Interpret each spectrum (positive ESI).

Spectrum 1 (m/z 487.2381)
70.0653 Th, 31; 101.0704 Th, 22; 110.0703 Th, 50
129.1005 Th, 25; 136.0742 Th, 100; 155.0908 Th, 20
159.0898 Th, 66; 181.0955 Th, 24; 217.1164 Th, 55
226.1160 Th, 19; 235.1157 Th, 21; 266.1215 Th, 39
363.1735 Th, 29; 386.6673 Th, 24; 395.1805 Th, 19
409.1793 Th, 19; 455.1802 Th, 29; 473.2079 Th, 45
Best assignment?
By mass alone: 101.0704 C4H9N2O+, 70.0653 C4H8N+. Possible markers: 70.0653 (proline immonium). No confident formula. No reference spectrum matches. Eluted at 3.5 min.

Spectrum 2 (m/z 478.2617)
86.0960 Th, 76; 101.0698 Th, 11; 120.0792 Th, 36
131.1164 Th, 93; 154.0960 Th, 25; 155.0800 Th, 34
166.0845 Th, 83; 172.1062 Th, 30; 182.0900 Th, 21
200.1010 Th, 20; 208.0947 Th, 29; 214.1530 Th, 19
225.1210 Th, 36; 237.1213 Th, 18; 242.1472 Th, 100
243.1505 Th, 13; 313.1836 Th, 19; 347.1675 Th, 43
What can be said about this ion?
By mass alone: 86.0960 C5H12N+. Possible markers: 86.0960 (leucine or isoleucine immonium). No confident formula. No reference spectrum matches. Eluted at 3.5 min.

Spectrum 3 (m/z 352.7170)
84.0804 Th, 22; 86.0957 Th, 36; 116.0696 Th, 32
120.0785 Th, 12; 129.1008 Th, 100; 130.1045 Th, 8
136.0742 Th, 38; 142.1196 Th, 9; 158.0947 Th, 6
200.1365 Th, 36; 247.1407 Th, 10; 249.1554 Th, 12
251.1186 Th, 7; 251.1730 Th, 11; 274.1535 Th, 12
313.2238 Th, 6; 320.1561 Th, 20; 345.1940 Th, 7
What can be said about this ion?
By mass alone: 86.0957 C5H12N+, 84.0804 C5H10N+. Possible markers: 86.0957 (leucine or isoleucine immonium), 84.0804 (lysine or pipecolate immonium). No confident formula. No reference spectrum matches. Eluted at 3.5 min.

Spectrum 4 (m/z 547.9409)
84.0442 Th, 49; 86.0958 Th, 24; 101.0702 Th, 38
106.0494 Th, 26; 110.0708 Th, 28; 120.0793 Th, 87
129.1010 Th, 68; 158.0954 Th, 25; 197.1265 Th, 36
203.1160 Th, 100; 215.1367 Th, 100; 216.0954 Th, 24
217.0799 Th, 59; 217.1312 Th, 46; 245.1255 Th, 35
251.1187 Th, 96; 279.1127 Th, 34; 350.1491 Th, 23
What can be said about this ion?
By mass alone: 110.0708 C5H8N3+, 106.0494 C3H8NO3+, 101.0702 C4H9N2O+, 86.0958 C5H12N+, 84.0442 C4H6NO+. Possible markers: 110.0708 (histidine immonium), 86.0958 (leucine or isoleucine immonium), 84.0442 (glutamate or glutamine fragment). No confident formula. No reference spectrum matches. Eluted at 3.6 min.

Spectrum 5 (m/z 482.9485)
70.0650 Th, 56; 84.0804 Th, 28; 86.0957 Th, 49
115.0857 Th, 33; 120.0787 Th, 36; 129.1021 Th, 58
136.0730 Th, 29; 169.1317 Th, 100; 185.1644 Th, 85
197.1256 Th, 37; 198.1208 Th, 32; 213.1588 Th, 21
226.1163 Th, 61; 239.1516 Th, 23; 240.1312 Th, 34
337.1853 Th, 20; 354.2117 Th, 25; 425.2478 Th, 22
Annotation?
By mass alone: 115.0857 C5H11N2O+, 86.0957 C5H12N+, 84.0804 C5H10N+, 70.0650 C4H8N+. Possible markers: 86.0957 (leucine or isoleucine immonium), 84.0804 (lysine or pipecolate immonium), 70.0650 (proline immonium). No confident formula. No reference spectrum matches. Eluted at 3.4 min.

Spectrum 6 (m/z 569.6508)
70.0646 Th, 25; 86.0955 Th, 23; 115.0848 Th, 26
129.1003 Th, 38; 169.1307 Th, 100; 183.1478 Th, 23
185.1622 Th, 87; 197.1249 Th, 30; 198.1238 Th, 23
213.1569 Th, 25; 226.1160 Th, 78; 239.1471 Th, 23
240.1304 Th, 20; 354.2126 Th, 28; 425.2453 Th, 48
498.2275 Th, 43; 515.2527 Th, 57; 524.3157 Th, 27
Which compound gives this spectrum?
By mass alone: 70.0646 C4H8N+. Possible markers: 70.0646 (proline immonium). No confident formula. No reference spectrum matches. Eluted at 3.7 min.

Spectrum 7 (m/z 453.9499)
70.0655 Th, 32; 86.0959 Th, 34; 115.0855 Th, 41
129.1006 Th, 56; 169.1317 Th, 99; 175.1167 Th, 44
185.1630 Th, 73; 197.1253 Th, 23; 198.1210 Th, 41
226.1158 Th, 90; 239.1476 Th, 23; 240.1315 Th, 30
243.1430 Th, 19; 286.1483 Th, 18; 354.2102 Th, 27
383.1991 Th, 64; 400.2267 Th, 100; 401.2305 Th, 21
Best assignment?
By mass alone: 86.0959 C5H12N+, 70.0655 C4H8N+. Possible markers: 86.0959 (leucine or isoleucine immonium), 70.0655 (proline immonium). No confident formula. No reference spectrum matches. Eluted at 3.6 min.

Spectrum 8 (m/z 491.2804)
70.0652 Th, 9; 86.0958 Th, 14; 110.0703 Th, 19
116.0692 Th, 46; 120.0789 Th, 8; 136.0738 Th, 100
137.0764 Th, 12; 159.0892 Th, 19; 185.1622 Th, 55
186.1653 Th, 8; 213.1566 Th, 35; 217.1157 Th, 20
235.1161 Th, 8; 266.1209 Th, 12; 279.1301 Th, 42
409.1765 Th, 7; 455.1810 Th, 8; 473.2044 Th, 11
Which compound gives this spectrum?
By mass alone: 86.0958 C5H12N+, 70.0652 C4H8N+. No confident formula. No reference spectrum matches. Eluted at 3.7 min.

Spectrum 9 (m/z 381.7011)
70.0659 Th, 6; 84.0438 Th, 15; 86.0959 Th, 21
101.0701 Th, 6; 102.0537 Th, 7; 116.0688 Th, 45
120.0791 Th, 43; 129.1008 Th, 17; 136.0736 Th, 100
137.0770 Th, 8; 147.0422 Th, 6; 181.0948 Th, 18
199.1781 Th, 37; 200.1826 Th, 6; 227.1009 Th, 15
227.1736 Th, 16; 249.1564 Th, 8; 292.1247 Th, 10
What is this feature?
By mass alone: 101.0701 C4H9N2O+, 86.0959 C5H12N+, 84.0438 C4H6NO+, 70.0659 C4H8N+. Possible markers: 86.0959 (leucine or isoleucine immonium), 84.0438 (glutamate or glutamine fragment). No confident formula. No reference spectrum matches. Eluted at 3.7 min.

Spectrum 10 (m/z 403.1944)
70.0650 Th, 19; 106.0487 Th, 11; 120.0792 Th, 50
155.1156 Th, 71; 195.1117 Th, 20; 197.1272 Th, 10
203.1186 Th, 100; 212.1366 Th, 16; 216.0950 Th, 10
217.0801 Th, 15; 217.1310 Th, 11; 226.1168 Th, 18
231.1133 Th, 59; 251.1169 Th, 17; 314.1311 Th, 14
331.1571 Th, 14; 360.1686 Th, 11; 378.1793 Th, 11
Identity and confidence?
By mass alone: 70.0650 C4H8N+. Possible markers: 70.0650 (proline immonium). No confident formula. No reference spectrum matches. Eluted at 3.6 min.

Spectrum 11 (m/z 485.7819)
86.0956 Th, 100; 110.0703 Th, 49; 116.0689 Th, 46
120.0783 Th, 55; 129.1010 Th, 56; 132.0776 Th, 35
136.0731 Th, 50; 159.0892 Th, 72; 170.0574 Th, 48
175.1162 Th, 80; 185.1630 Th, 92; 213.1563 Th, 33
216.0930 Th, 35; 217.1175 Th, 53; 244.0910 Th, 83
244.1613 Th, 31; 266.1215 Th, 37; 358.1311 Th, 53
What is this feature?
By mass alone: 86.0956 C5H12N+. Possible markers: 86.0956 (leucine or isoleucine immonium). No confident formula. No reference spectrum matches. Eluted at 3.7 min.

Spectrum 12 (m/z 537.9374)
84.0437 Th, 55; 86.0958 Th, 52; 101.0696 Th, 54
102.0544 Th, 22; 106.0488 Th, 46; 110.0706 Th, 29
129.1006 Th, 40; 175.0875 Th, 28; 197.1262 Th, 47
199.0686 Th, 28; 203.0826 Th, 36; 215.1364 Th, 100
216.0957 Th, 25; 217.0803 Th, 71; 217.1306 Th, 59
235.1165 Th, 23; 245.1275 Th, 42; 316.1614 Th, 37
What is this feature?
By mass alone: 110.0706 C5H8N3+, 102.0544 C4H8NO2+, 86.0958 C5H12N+, 84.0437 C4H6NO+. Possible markers: 110.0706 (histidine immonium), 86.0958 (leucine or isoleucine immonium), 84.0437 (glutamate or glutamine fragment). No confident formula. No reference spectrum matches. Eluted at 3.6 min.

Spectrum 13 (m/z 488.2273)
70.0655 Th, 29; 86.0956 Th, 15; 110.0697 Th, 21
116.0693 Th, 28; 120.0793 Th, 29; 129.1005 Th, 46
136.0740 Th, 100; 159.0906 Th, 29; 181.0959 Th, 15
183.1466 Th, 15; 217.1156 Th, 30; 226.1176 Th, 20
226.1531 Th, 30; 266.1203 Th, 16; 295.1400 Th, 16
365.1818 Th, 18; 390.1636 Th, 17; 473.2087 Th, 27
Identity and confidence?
By mass alone: 86.0956 C5H12N+, 70.0655 C4H8N+. Possible markers: 86.0956 (leucine or isoleucine immonium), 70.0655 (proline immonium). No confident formula. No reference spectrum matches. Eluted at 3.5 min.

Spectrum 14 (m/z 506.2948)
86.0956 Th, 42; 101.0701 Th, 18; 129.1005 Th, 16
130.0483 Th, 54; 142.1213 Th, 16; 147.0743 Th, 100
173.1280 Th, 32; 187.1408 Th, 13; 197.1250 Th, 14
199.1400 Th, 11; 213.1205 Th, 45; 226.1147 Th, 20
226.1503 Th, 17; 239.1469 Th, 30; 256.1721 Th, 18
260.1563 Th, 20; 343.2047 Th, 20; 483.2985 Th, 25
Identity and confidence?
By mass alone: 101.0701 C4H9N2O+, 86.0956 C5H12N+. Possible markers: 86.0956 (leucine or isoleucine immonium). No confident formula. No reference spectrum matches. Eluted at 3.6 min.

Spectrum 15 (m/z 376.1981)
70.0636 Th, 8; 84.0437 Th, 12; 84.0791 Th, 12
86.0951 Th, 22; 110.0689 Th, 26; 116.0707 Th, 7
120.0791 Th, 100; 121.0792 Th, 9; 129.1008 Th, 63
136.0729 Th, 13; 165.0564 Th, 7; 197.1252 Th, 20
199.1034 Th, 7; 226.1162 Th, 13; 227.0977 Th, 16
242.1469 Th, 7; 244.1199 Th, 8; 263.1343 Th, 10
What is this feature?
By mass alone: 116.0707 C5H10NO2+, 84.0437 C4H6NO+. No confident formula. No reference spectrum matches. Eluted at 3.7 min.

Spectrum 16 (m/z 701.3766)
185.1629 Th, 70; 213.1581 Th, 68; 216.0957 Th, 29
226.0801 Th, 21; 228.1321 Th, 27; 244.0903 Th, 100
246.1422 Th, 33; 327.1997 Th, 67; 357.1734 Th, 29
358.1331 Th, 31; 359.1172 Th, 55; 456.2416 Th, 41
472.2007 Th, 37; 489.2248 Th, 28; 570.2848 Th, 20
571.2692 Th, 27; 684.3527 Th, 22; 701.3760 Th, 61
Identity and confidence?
No confident formula. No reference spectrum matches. Eluted at 3.5 min.

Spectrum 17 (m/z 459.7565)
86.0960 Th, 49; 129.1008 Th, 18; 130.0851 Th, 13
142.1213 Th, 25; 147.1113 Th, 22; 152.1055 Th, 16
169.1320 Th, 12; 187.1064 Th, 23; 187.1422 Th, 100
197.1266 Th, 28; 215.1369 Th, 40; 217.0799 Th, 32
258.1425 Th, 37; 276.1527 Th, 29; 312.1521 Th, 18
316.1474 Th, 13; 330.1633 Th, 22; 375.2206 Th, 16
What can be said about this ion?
By mass alone: 86.0960 C5H12N+. Possible markers: 86.0960 (leucine or isoleucine immonium). No confident formula. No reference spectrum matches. Eluted at 3.5 min.

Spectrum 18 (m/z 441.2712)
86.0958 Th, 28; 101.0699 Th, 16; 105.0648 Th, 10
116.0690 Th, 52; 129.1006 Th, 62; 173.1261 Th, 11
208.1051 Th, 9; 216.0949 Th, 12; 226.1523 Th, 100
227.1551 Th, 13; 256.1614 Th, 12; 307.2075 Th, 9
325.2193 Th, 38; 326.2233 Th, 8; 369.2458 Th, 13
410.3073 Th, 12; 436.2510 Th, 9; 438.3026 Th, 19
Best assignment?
By mass alone: 86.0958 C5H12N+. Possible markers: 86.0958 (leucine or isoleucine immonium). No confident formula. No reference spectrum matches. Eluted at 3.6 min.

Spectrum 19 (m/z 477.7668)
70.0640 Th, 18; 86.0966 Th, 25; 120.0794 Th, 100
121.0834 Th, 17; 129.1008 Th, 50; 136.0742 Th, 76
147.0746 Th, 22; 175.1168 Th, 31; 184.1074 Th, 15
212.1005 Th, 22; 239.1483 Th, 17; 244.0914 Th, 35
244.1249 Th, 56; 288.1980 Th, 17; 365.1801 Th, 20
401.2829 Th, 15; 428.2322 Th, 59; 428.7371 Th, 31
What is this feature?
By mass alone: 86.0966 C5H12N+. Possible markers: 86.0966 (leucine or isoleucine immonium). No confident formula. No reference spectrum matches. Eluted at 3.5 min.

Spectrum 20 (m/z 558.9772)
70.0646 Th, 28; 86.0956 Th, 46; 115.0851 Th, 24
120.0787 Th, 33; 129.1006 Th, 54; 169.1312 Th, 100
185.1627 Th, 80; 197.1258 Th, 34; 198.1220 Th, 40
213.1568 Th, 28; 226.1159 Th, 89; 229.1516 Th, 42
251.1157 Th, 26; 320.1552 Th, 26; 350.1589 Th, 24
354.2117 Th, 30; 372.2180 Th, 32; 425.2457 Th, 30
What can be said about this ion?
By mass alone: 86.0956 C5H12N+, 70.0646 C4H8N+. Possible markers: 86.0956 (leucine or isoleucine immonium), 70.0646 (proline immonium). No confident formula. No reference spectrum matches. Eluted at 3.7 min.

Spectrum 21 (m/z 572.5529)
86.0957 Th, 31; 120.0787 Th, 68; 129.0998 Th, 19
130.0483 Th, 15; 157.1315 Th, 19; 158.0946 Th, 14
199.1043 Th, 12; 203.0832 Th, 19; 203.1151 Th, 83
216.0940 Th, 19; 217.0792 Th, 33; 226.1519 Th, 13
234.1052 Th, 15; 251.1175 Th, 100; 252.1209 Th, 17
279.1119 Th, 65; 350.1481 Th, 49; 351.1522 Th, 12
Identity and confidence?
By mass alone: 86.0957 C5H12N+. Possible markers: 86.0957 (leucine or isoleucine immonium). No confident formula. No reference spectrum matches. Eluted at 3.8 min.

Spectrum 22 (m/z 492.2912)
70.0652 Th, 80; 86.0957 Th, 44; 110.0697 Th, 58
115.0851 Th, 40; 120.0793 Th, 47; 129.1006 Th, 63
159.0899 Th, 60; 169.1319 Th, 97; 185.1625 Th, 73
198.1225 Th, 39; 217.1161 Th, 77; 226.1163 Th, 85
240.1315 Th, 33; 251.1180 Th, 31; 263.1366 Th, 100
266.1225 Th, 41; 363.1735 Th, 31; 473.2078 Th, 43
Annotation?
By mass alone: 86.0957 C5H12N+, 70.0652 C4H8N+. Possible markers: 86.0957 (leucine or isoleucine immonium), 70.0652 (proline immonium). No confident formula. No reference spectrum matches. Eluted at 3.6 min.

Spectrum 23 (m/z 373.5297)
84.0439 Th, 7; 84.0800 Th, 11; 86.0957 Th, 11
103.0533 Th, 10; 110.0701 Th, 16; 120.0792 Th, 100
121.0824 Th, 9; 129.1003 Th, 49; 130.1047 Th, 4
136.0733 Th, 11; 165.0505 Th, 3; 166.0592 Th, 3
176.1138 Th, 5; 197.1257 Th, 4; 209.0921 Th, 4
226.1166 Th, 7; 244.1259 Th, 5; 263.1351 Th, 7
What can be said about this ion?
By mass alone: 103.0533 C8H7+, 86.0957 C5H12N+, 84.0800 C5H10N+, 84.0439 C4H6NO+. No confident formula. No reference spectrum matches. Eluted at 3.7 min.

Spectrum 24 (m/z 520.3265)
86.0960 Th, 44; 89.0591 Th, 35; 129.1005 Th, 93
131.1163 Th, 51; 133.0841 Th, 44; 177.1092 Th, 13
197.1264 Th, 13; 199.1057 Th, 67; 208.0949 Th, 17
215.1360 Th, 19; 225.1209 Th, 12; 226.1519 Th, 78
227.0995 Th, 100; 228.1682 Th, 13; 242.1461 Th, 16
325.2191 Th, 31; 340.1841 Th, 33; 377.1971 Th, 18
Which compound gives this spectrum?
By mass alone: 89.0591 C4H9O2+, 86.0960 C5H12N+. Possible markers: 89.0591 (polyethylene glycol unit), 86.0960 (leucine or isoleucine immonium). No confident formula. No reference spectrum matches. Eluted at 3.7 min.

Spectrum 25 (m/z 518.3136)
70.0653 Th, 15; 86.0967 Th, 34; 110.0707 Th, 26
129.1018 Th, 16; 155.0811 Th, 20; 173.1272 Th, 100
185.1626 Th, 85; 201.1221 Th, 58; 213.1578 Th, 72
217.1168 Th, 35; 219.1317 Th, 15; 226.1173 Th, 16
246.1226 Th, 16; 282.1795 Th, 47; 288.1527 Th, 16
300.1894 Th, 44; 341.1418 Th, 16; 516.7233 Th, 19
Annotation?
By mass alone: 110.0707 C5H8N3+, 86.0967 C5H12N+, 70.0653 C4H8N+. Possible markers: 110.0707 (histidine immonium), 86.0967 (leucine or isoleucine immonium), 70.0653 (proline immonium). No confident formula. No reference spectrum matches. Eluted at 3.6 min.

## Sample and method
Source given for the study: food metagenome
Mass spectrometer: maXis
Preparation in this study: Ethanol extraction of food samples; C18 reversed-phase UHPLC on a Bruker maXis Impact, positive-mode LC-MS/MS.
Extract: ethanol
Method: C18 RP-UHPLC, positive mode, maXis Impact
Material: Formula (go max)
Food group: Infant_formula_NFS
Title: GFOP - Food - Plate15 grain
